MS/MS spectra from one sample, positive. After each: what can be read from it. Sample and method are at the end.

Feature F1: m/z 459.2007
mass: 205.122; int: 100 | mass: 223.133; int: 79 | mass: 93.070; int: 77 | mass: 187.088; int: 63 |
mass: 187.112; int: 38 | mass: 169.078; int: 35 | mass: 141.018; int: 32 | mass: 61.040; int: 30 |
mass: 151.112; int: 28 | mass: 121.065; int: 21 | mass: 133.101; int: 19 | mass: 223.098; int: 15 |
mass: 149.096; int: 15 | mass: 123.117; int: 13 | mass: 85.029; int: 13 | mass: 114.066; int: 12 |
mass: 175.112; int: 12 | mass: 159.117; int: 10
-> Best ion formula, uncertain: C25H31O8+. (p = 0.61). Retention 2.4 min.
Annotated peaks: 223.133: C13H19O3+ | 205.122: C13H17O2+ | 187.112: C13H15O+ | 175.112: C12H15O+ | 159.117: C12H15+ | 151.112: C10H15O+ | 149.096: C10H13O+ | 141.018: C6H5O4+ | 133.101: C10H13+ | 123.117: C9H15+ | 121.065: C8H9O+ | 93.070: C7H9+ | 85.029: C4H5O2+

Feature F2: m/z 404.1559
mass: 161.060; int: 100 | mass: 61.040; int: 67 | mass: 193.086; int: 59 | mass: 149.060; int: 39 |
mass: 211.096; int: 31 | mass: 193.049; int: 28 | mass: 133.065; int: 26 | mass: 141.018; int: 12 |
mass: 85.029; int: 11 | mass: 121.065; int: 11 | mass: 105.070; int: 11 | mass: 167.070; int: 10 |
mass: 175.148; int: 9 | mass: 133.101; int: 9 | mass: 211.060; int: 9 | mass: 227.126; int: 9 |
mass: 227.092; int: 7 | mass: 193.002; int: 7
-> Best ion formula, uncertain: C17H26NO10+. (p = 0.57). Retention 1.9 min.
Annotated peaks: 227.092: C11H15O5+ | 211.096: C11H15O4+ | 211.060: C10H11O5+ | 193.086: C11H13O3+ | 193.049: C10H9O4+ | 175.148: C13H19+ | 167.070: C9H11O3+ | 161.060: C10H9O2+ | 149.060: C9H9O2+ | 141.018: C6H5O4+ | 133.101: C10H13+ | 133.065: C9H9O+ | 121.065: C8H9O+ | 105.070: C8H9+ | 85.029: C4H5O2+

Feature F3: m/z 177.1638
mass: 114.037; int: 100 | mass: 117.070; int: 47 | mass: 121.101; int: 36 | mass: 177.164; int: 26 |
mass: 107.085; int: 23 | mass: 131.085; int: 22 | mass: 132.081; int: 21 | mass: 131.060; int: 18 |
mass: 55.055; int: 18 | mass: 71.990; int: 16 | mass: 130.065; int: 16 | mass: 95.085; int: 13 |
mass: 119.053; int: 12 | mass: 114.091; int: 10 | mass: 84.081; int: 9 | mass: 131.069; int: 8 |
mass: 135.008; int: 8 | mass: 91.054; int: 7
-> Best ion formula, uncertain: C13H21+. Much of the strong signal is not assigned to this ion. Retention 2.7 min.

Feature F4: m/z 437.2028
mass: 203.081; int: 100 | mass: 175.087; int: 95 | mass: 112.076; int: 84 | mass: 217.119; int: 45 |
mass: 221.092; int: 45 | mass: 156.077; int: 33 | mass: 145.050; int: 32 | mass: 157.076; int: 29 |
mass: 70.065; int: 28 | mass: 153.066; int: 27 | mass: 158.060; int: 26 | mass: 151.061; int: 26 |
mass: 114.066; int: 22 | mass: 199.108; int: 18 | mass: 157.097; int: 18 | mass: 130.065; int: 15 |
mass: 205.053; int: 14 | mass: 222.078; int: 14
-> Small ions: 157.076 C10H9N2+, 156.077 C6H10N3O2+, 153.066 C7H9N2O2+, 151.061 C6H7N4O+, 145.050 C6H9O4+, 130.065 C9H8N+, 114.066 C4H8N3O+, 112.076 C6H10NO+, 70.065 C4H8N+. Possible markers: 70.065 (proline immonium). Tentative formulas, best first: C20H29N4O7+ 0.29. Retention 0.4 min.

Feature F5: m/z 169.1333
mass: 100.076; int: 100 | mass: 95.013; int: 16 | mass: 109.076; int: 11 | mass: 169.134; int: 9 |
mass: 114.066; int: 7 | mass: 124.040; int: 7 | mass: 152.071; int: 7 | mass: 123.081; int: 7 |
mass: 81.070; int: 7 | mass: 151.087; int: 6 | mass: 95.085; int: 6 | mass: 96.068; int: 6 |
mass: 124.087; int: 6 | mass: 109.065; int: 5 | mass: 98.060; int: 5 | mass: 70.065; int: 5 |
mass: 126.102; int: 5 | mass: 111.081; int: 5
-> Best ion formula, uncertain: C9H17N2O+. Another ion of the same compound would help confirm this. (p = 0.62). Retention 2.2 min.
Annotated peaks: 169.134: C9H17N2O+ precursor | 123.081: C8H11O+ (CH6N2 lost) | 111.081: C7H11O+ (C2H6N2 lost) | 109.076: C6H9N2+ (C3H8O lost) | 109.065: C7H9O+ (C2H8N2 lost) | 100.076: C5H10NO+ (C4H7N lost) | 98.060: C5H8NO+ (C4H9N lost) | 95.085: C7H11+ (C2H6N2O lost) | 81.070: C6H9+ (C3H8N2O lost) | 70.065: C4H8N+ (C5H9NO lost)

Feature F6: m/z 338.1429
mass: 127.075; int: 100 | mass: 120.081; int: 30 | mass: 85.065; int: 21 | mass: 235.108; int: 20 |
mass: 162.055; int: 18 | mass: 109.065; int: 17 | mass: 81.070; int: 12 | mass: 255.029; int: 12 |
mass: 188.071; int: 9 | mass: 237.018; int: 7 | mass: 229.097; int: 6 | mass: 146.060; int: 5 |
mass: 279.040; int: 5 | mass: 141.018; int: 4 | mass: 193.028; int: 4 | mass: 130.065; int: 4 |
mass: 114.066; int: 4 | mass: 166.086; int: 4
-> Best ion formula, uncertain: C13H24NO9+. (p = 0.81). Retention 0.9 min.
Annotated peaks: 188.071: C11H10NO2+ | 162.055: C9H8NO2+ | 141.018: C6H5O4+ | 127.075: C7H11O2+ | 109.065: C7H9O+ | 85.065: C5H9O+ | 81.070: C6H9+

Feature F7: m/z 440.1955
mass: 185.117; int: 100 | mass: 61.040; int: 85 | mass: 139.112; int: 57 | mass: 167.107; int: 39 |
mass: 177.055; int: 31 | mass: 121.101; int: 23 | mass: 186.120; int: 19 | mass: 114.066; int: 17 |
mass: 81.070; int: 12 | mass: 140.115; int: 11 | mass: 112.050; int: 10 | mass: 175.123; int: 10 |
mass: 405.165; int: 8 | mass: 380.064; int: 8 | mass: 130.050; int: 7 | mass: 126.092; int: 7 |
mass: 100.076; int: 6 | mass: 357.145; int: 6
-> Small ions: 139.112 C9H15O+, 130.050 C5H8NO3+, 126.092 C7H12NO+, 121.101 C9H13+, 114.066 C4H8N3O+, 112.050 C4H6N3O+, 100.076 C5H10NO+, 81.070 C6H9+. Retention 0.7 min.

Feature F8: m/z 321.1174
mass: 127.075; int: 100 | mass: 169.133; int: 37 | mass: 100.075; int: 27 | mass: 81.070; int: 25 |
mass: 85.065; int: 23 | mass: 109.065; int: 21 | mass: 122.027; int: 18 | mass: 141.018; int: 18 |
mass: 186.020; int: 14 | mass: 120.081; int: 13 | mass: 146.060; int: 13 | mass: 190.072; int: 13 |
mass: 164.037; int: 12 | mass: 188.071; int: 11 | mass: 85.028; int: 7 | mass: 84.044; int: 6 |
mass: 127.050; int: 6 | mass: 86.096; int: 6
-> Small ions: 169.133 C9H17N2O+, 127.075 C7H11O2+, 127.050 C5H7N2O2+, 120.081 C8H10N+, 109.065 C7H9O+, 86.096 C5H12N+, 85.065 C5H9O+, 85.028 C4H5O2+, 84.044 C4H6NO+, 81.070 C6H9+. Retention 1.1 min.

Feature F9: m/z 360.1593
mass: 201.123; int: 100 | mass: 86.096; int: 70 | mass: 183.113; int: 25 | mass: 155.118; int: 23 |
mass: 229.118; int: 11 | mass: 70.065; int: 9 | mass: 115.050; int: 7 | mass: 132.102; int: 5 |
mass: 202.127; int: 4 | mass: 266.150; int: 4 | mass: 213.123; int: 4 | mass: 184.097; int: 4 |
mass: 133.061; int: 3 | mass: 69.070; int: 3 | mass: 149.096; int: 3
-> Small ions: 155.118 C8H15N2O+, 132.102 C6H14NO2+, 115.050 C4H7N2O2+, 86.096 C5H12N+, 70.065 C4H8N+. Possible markers: 86.096 (leucine or isoleucine immonium). Retention 2.7 min.

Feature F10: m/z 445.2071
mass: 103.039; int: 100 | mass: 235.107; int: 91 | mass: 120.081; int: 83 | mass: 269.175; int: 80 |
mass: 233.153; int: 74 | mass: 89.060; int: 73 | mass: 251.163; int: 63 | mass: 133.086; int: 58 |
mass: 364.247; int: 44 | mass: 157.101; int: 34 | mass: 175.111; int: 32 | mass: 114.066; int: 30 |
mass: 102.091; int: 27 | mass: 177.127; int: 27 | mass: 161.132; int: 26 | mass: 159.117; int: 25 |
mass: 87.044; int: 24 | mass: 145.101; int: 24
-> Losses from the precursor: C6H8O6 to 269.175. Small ions: 161.132 C12H17+, 159.117 C12H15+, 157.101 C12H13+, 145.101 C11H13+, 133.086 C6H13O3+, 120.081 C8H10N+, 114.066 C4H8N3O+, 103.039 C4H7O3+, 102.091 C5H12NO+, 89.060 C4H9O2+, 87.044 C4H7O2+. Possible markers: 133.086 (polyethylene glycol unit), 120.081 (phenylalanine immonium), 89.060 (polyethylene glycol unit). Tentative formulas, best first: C22H29N4O6+ 0.31. Retention 2.6 min.

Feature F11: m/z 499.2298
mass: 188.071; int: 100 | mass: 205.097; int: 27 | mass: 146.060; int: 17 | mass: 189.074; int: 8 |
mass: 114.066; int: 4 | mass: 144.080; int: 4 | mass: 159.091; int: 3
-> Unassigned. Retention 1.0 min.

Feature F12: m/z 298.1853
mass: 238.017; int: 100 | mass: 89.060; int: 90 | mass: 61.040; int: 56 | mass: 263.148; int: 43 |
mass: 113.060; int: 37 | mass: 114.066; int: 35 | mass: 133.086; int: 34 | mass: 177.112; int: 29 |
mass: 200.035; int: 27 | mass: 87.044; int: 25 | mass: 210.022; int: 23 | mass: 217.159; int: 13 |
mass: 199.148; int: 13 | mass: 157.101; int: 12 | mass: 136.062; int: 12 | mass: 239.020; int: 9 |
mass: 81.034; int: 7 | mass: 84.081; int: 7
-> The ion is C12H28NO7+. This scan alone may not settle the call. Retention 2.2 min.

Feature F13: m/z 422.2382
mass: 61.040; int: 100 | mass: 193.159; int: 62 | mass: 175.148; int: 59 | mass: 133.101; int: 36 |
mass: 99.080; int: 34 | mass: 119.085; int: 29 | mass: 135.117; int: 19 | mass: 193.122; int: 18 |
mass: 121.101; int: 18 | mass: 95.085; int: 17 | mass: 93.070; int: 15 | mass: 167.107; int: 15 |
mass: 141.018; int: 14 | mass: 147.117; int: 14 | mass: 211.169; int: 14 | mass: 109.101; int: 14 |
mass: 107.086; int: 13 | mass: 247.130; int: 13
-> Ion C19H36NO9+, likely [M+NH4]+ of C19H32O9; structure open. (p = 0.89). Retention 2.7 min.
Annotated peaks: 211.169: C13H23O2+ | 193.159: C13H21O+ | 193.122: C12H17O2+ | 175.148: C13H19+ | 167.107: C10H15O2+ | 147.117: C11H15+ | 141.018: C6H5O4+ | 135.117: C10H15+ | 133.101: C10H13+ | 121.101: C9H13+ | 119.085: C9H11+ | 109.101: C8H13+ | 107.086: C8H11+ | 99.080: C6H11O+ | 95.085: C7H11+ | 93.070: C7H9+

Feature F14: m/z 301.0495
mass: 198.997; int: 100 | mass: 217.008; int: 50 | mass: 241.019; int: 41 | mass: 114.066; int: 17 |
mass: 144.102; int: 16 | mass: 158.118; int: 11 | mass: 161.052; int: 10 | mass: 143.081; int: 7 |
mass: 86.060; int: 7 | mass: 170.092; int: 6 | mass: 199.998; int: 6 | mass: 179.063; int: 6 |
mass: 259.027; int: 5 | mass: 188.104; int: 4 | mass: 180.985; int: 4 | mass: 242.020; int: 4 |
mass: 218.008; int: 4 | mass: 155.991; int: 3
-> Small ions: 143.081 C6H11N2O2+, 86.060 C4H8NO+. Retention 0.3 min.

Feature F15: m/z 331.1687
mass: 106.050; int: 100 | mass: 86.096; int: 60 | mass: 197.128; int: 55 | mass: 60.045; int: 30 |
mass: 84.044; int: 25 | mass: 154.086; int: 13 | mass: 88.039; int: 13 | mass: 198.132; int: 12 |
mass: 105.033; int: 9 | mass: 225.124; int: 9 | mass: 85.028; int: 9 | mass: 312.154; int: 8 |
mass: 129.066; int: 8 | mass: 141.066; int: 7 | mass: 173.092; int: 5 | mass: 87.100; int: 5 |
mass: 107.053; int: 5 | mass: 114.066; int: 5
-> Tentative formulas, best first: C15H27N2O4S+ 0.65. Top candidate: [M+H]+ of C15H26N2O4S. If C15H27N2O4S+: main product ions: 225.124 C11H17N2O3+, 197.128 C10H17N2O2+, 173.092 C7H13N2O3+, 154.086 C8H12NO2+, 141.066 C6H9N2O2+, 129.066 C5H9N2O2+, 106.050 C3H8NO3+, 105.033 C7H5O+, 88.039 C3H6NO2+, 86.096 C5H12N+, 85.028 C4H5O2+, 84.044 C4H6NO+, 60.045 C2H6NO+. Retention 1.3 min.

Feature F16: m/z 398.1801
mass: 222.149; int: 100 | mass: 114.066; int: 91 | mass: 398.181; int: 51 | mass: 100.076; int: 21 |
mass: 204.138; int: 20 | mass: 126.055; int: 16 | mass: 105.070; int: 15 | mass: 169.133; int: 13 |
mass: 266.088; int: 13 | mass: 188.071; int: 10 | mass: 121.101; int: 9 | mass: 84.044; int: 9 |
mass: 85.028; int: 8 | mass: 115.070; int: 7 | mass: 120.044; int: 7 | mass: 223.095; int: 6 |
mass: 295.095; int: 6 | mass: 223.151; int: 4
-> Best ion formula, uncertain: C19H28NO8+. (p = 0.59). Retention 0.8 min.
Annotated peaks: 398.181: C19H28NO8+ precursor | 295.095: C18H15O4+ | 266.088: C9H16NO8+ | 222.149: C13H20NO2+ | 204.138: C13H18NO+ | 188.071: C11H10NO2+ | 126.055: C6H8NO2+ | 121.101: C9H13+ | 120.044: C7H6NO+ | 105.070: C8H9+ | 100.076: C5H10NO+ | 85.028: C4H5O2+ | 84.044: C4H6NO+

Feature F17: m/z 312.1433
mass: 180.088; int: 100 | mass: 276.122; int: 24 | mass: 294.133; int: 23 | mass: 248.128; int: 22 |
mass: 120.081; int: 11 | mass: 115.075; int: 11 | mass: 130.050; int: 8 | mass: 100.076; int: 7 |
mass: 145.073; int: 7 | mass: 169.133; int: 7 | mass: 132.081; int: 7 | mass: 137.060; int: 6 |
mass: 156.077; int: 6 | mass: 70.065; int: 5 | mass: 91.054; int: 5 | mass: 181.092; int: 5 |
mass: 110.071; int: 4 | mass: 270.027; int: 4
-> Ion C15H22NO6+, likely [M+H]+ of C15H21NO6; structure open. Retention 0.7 min.

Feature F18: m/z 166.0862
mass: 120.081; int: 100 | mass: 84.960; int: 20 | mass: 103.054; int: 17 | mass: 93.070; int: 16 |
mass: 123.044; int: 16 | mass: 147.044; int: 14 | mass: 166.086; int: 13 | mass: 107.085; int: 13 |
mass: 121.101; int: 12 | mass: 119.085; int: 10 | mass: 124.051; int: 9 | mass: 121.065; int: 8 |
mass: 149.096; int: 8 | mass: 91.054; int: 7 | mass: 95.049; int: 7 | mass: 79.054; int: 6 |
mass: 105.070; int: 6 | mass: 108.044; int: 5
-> Ion C9H12NO2+, likely [M+H]+ of C9H11NO2; structure open. (p = 0.90). Retention 2.6 min.
Possible structures for C9H11NO2 [M+H]+ (probability): Phenylalanine, NC(Cc1ccccc1)C(=O)O, p=24% | none of these, p=76%
Annotated peaks: 166.086: C9H12NO2+ precursor | 123.044: C7H7O2+ (C2H5N lost) | 121.065: C8H9O+ (CH3NO lost) | 120.081: C8H10N+ (CH2O2 lost) | 108.044: C6H6NO+ (C3H6O lost) | 107.085: C8H11+ (CHNO2 lost) | 105.070: C8H9+ (CH3NO2 lost) | 103.054: C8H7+ (CH5NO2 lost) | 95.049: C6H7O+ (C3H5NO lost) | 93.070: C7H9+ (C2H3NO2 lost) | 91.054: C7H7+ (C2H5NO2 lost) | 79.054: C6H7+ (C3H5NO2 lost)

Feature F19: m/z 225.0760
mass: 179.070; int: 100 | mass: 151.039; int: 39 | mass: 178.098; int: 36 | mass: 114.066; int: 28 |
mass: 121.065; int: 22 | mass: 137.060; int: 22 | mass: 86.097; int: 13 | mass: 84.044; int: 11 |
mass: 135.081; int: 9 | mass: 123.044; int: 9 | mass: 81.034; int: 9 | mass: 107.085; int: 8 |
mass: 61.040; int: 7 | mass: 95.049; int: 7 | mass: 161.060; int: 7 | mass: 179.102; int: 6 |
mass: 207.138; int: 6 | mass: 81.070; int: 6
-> Losses from the precursor: CH2O2 to 179.070. Small ions: 135.081 C9H11O+, 123.044 C7H7O2+, 121.065 C8H9O+, 114.066 C4H8N3O+, 107.085 C8H11+, 95.049 C6H7O+, 84.044 C4H6NO+, 81.070 C6H9+, 81.034 C5H5O+. Retention 1.2 min.

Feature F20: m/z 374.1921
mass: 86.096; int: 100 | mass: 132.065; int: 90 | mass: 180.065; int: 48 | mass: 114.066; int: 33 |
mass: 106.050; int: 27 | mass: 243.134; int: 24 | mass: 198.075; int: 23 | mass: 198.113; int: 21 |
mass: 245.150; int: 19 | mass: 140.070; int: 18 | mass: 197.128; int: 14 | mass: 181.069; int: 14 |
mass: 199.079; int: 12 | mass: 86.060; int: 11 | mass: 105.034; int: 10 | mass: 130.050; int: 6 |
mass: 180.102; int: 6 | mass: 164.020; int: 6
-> Losses from the precursor: C5H7NO3 to 245.150. Small ions: 132.065 C5H10NO3+, 130.050 C5H8NO3+, 114.066 C4H8N3O+, 106.050 C3H8NO3+, 86.096 C5H12N+, 86.060 C4H8NO+. Possible markers: 86.096 (leucine or isoleucine immonium). Retention 1.2 min.

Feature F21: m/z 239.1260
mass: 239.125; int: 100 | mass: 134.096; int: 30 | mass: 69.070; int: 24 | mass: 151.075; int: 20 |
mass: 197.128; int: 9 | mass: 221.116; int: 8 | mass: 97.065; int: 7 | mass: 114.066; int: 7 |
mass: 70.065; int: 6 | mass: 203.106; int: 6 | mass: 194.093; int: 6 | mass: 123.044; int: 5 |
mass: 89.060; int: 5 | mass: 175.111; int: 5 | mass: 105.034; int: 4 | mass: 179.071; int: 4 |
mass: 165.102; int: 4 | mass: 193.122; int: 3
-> Losses from the precursor: H2O to 221.116, 2 H2O to 203.106, CH2O2 to 193.122. Small ions: 165.102 C9H13N2O+, 134.096 C9H12N+, 123.044 C7H7O2+, 114.066 C4H8N3O+, 97.065 C6H9O+, 89.060 C4H9O2+, 70.065 C4H8N+, 69.070 C5H9+. Possible markers: 89.060 (polyethylene glycol unit), 70.065 (proline immonium). Retention 2.7 min.

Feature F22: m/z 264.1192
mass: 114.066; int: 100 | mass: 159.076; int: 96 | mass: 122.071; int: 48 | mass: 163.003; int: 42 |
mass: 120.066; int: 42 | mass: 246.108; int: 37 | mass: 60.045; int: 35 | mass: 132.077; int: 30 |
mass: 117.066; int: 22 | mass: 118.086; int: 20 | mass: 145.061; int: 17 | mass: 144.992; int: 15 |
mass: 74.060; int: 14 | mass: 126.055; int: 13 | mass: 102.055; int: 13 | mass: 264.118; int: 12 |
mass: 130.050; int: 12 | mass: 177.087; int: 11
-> Best ion formula, uncertain: C9H18N3O6+. (p = 0.80). Retention 0.3 min.
Possible structures for C9H17N3O6 [M+H]+ (probability): Ser-Gly-Thr, CC(O)C(NC(=O)CNC(=O)C(N)CO)C(=O)O, p=21% | NC(CO)C(=O)NCC(=O)NC(CCO)C(=O)O (in silico), p=5% | none of these, p=74%
Annotated peaks: 264.118: C9H18N3O6+ precursor | 246.108: C9H16N3O5+ (H2O lost) | 177.087: C6H13N2O4+ (C3H5NO2 lost) | 159.076: C6H11N2O3+ | 145.061: C5H9N2O3+ | 132.077: C4H10N3O2+ | 130.050: C5H8NO3+ | 126.055: C6H8NO2+ | 122.071: C6H8N3+ | 120.066: C4H10NO3+ | 118.086: C5H12NO2+ | 117.066: C4H9N2O2+ | 114.066: C4H8N3O+ | 102.055: C4H8NO2+ | 74.060: C3H8NO+ | 60.045: C2H6NO+

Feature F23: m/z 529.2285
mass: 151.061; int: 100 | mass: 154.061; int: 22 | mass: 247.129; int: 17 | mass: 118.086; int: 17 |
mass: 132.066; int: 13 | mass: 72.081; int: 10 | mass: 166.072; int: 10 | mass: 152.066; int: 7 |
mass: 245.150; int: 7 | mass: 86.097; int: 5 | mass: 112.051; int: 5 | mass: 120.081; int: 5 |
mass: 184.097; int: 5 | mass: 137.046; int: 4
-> Small ions: 166.072 C6H8N5O+, 154.061 C6H8N3O2+, 151.061 C6H7N4O+, 132.066 C5H10NO3+, 118.086 C5H12NO2+, 112.051 C4H6N3O+, 86.097 C5H12N+, 72.081 C4H10N+. Tentative formulas, best first: C26H33N4O8+ 0.17. Retention 0.5 min.

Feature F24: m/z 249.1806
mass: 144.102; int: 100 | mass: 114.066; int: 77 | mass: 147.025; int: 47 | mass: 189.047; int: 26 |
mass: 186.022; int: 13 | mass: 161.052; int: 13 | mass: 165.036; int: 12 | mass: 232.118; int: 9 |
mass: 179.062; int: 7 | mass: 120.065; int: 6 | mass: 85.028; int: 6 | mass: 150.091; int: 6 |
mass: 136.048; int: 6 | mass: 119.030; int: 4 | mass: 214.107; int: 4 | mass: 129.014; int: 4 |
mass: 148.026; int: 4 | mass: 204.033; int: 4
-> Best ion formula, uncertain: C11H25N2O4+. Retention 0.3 min.

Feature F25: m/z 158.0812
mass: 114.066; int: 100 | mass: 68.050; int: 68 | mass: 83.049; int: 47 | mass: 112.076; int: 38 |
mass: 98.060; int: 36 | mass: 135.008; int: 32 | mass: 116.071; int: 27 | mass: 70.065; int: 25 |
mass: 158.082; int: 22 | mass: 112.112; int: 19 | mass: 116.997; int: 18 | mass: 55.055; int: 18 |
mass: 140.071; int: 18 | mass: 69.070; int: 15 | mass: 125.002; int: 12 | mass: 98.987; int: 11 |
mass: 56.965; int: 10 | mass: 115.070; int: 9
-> Ion C7H12NO3+, likely [M+H]+ of C7H11NO3; structure open. (p = 0.86). Retention 2.8 min.
Annotated peaks: 158.082: C7H12NO3+ precursor | 140.071: C7H10NO2+ (H2O lost) | 112.076: C6H10NO+ (CH2O2 lost) | 98.060: C5H8NO+ (C2H4O2 lost) | 83.049: C5H7O+ (C2H5NO2 lost) | 70.065: C4H8N+ (C3H4O3 lost) | 69.070: C5H9+ (C2H3NO3 lost) | 68.050: C4H6N+ (C3H6O3 lost) | 55.055: C4H7+

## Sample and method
Source: Homo sapiens
Instrument: Q Exactive
This injection: material: urine; clinical group: type 1 diabetes, overweight; method: C18 RP-UHPLC, positive mode, Q Exactive
Study: IIN - Seed Urine Data
